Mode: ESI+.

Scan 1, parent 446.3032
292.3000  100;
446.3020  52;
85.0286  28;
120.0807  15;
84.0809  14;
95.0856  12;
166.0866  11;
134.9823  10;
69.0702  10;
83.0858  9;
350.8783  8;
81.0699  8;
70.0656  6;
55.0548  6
Ion formula probably C23H45NO5P+. This ion alone may not settle the call. It comes off at 392 s.
Peak formulas, by exact mass: m/z 446.3020 C23H45NO5P+ (precursor); m/z 292.3000 C20H38N+ (C3H7O5P lost); m/z 166.0866 C9H12NO2+; m/z 120.0807 C8H10N+; m/z 95.0856 C7H11+; m/z 85.0286 C4H5O2+; m/z 84.0809 C5H10N+; m/z 83.0858 C6H11+; m/z 81.0699 C6H9+; m/z 70.0656 C4H8N+; m/z 69.0702 C5H9+; m/z 55.0548 C4H7+

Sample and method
Organism or sample type: Mus musculus
Acquired on: Q Exactive
Run details: method: reverse phase C18, positive ESI, Q Exactive; material: colon; extract: methanol-water (1:1)
Title: ABX 3D Mouse Plates 1-16
